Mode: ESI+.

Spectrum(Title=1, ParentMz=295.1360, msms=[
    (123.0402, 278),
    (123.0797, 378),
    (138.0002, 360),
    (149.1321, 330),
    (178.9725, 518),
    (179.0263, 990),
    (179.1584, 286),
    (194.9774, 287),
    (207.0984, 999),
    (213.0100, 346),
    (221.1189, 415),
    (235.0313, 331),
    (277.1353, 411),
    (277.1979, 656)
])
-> Fragments with one fitting formula: 149.1321 C11H17+. No formula scored well. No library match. Retention 86.7 min.

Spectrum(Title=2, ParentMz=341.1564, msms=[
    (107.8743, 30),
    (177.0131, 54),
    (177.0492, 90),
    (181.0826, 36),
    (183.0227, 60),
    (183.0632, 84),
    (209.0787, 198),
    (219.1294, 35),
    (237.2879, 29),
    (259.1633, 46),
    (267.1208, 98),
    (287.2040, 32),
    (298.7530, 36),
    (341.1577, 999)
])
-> Tentative composition C15H26NaO7+. Retention 88.7 min.

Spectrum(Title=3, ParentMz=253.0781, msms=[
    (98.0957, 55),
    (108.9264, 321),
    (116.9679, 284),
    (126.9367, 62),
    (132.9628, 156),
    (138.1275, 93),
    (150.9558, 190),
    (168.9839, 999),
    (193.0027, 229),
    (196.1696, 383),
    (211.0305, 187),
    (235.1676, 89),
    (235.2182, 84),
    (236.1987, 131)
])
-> Mass differences fit C3H6 to 211.0305. Fragments with one fitting formula: 98.0957 C6H12N+. No formula scored well. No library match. Retention 88.0 min.

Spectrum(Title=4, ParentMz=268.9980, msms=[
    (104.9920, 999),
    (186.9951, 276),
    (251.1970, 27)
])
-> Reads as salt cluster ion (C6H9O6Na4+). (p = 0.97). Retention 89.8 min.

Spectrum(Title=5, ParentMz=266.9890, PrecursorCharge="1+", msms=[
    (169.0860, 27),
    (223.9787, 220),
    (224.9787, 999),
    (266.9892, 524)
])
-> Reads as inorganic or metal-containing ion. (p = 0.80). Retention 87.5 min.

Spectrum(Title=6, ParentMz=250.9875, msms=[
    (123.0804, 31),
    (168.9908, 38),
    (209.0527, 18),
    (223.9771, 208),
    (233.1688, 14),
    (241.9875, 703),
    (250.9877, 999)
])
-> Reads as inorganic or metal-containing ion. (p = 0.80). Retention 86.4 min.

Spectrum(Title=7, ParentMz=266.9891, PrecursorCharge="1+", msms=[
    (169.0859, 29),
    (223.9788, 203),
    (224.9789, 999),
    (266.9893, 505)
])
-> Reads as inorganic or metal-containing ion. (p = 0.80). Retention 88.6 min.

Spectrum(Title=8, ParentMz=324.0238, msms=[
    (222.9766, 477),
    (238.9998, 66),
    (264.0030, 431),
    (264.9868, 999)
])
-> Mass differences fit C2H4O2 to 264.0030. Candidate ion formulas, none certain: C8H16KNO8P+ (73% of fragment height). If right, neutral C8H16NO8P, [M+K]+. Under C8H16KNO8P+: main product ions: 264.9868 C6H11KO7P+, 264.0030 C6H12KNO6P+, 222.9766 C4H9KO6P+. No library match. Retention 87.0 min.

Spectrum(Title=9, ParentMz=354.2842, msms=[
    (103.0751, 999, "C5H11O2+"),
    (119.0703, 70, "C5H11O3+"),
    (163.1325, 51, "C8H19O3+"),
    (266.9998, 20),
    (285.0100, 27)
])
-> Tentative composition C17H40NO6+. Likely class: Organooxygen compounds. (p = 0.68). Retention 89.1 min.
Structure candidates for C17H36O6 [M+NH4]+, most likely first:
  CCCCOCCOCCOCOCCOCCOCCCC, p=47%
  something else, p=53%

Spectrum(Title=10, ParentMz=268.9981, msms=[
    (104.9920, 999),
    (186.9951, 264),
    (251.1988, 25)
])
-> Reads as salt cluster ion (C6H9O6Na4+). (p = 0.97). Retention 88.8 min.

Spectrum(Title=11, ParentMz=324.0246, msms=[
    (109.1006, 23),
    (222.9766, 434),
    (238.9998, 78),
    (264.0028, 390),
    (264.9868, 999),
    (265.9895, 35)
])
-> Mass differences fit C2H4O2 to 264.0028. Candidate ion formulas, none certain: C8H16KNO8P+ (72% of fragment height). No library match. Retention 89.5 min.

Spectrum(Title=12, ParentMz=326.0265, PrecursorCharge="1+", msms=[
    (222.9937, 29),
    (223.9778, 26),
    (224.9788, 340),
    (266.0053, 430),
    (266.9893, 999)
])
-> Mass differences fit C2H4O2 to 266.0053. Candidate ion formulas, none certain: C12H12N3O4S2+ (88% of fragment height). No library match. Retention 87.8 min.

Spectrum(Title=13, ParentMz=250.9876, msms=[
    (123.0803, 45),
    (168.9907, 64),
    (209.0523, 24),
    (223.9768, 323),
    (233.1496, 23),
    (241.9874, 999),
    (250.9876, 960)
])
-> Reads as inorganic or metal-containing ion. (p = 0.80). Retention 89.4 min.

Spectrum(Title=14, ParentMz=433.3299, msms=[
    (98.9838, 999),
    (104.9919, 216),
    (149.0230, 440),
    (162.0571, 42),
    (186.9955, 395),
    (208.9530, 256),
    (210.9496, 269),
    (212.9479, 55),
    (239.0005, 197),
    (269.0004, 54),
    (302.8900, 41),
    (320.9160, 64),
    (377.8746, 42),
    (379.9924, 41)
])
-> Tentative composition C27H45O4+. A better scan would help confirm this. Much of the strong signal is not assigned to this ion. Retention 86.6 min.

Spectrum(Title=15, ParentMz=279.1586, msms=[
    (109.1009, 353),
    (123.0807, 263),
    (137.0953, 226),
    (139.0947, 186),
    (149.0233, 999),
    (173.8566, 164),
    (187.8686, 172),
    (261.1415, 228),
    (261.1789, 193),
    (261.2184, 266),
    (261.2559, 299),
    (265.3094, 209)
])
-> Fragments with one fitting formula: 123.0807 C8H11O+, 109.1009 C8H13+. Candidate ion formulas, none certain: C16H23O4+ (41% of fragment height). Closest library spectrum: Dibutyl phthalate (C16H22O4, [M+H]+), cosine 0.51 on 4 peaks; too weak to name it. Retention 88.0 min.

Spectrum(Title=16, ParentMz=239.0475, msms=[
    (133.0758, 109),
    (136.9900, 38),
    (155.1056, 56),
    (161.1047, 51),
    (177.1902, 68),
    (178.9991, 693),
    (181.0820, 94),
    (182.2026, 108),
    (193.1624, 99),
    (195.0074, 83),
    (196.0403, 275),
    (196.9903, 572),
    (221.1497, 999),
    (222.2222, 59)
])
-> Reads as inorganic or metal-containing ion. A better scan would help confirm this. (p = 0.76). Retention 87.9 min.

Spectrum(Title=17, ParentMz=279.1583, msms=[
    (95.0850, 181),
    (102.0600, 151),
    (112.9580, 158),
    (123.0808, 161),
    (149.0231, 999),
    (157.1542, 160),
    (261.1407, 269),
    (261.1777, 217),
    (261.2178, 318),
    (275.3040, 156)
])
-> C16H23O4+; most likely C16H22O4 as [M+H]+. No structure assigned. Retention 87.0 min.

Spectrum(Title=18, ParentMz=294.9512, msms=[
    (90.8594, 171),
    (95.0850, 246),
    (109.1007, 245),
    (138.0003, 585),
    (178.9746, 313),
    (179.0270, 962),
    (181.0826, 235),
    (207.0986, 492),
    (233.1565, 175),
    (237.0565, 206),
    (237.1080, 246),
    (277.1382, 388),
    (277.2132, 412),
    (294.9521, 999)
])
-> No formula scored well. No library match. Retention 87.7 min.

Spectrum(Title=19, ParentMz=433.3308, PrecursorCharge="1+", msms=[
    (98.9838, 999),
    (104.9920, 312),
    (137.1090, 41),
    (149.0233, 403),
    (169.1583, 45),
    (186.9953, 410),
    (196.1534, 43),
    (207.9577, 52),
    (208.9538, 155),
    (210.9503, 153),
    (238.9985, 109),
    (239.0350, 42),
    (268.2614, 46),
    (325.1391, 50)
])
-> Tentative composition C27H45O4+. A better scan would help confirm this. Much of the strong signal is not assigned to this ion. Retention 88.7 min.

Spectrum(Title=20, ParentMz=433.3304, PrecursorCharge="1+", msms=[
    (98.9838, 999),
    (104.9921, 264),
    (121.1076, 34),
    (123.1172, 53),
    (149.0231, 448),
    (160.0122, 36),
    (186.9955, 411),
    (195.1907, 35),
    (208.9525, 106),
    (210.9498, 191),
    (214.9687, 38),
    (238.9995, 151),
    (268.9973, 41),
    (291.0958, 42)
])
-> Tentative composition C27H45O4+. A better scan would help confirm this. Much of the strong signal is not assigned to this ion. Retention 89.7 min.

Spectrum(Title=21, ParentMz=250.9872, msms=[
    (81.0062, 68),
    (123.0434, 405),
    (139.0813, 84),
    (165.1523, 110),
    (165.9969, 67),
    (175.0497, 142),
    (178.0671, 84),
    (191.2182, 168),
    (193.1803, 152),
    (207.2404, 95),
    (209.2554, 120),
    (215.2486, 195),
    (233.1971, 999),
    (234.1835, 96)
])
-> Reads as inorganic or metal-containing ion. A better scan would help confirm this. (p = 0.78). Retention 88.5 min.

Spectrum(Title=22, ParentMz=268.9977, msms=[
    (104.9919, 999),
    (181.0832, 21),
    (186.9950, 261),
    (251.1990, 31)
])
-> Reads as salt cluster ion (C6H9O6Na4+). (p = 0.97). Retention 86.8 min.

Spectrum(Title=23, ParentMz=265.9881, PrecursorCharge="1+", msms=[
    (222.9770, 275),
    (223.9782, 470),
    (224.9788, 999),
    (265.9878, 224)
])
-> Reads as inorganic or metal-containing ion. (p = 0.80). Retention 86.5 min.

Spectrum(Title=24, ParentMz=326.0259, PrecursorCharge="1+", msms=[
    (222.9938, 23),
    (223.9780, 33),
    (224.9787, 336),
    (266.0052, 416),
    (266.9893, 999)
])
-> Mass differences fit C2H4O2 to 266.0052. Candidate ion formulas, none certain: C12H12N3O4S2+ (86% of fragment height). If right, neutral C12H11N3O4S2, [M+H]+. Under C12H12N3O4S2+: assigned ions: 266.9893 C10H7N2O3S2+, 266.0052 C10H8N3O2S2+, 224.9787 C8H5N2O2S2+. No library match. Retention 88.8 min.

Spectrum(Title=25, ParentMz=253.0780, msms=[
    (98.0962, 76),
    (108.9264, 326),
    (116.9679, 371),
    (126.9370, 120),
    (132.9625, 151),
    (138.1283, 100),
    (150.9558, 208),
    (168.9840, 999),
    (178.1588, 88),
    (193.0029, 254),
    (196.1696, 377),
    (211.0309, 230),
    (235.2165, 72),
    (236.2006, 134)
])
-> Mass differences fit C3H6 to 211.0309. Fragments with one fitting formula: 98.0962 C6H12N+. No formula scored well. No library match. Retention 89.0 min.

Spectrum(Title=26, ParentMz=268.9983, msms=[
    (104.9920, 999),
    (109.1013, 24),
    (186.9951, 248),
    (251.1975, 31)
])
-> Reads as salt cluster ion (C6H9O6Na4+). (p = 0.97). Retention 87.8 min.

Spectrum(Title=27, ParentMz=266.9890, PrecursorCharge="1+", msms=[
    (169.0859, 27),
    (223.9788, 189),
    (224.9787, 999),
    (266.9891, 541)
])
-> Reads as inorganic or metal-containing ion. (p = 0.80). Retention 86.5 min.

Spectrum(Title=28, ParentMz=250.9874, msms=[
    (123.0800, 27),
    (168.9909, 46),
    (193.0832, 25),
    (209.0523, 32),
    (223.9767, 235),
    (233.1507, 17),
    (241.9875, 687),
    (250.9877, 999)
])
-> Reads as inorganic or metal-containing ion. (p = 0.80). Retention 87.4 min.

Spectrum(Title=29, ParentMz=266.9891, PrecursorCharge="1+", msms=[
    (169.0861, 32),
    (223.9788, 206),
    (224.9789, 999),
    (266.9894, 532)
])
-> Reads as inorganic or metal-containing ion. (p = 0.80). Retention 89.6 min.

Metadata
Source: Homo sapiens
Mass spectrometer: LTQ Orbitrap Velos
Time: 0 hours
Method: lipidomics, positive mode
Material: Calu-3 2B4 cells
Treatment: mock infection
Title: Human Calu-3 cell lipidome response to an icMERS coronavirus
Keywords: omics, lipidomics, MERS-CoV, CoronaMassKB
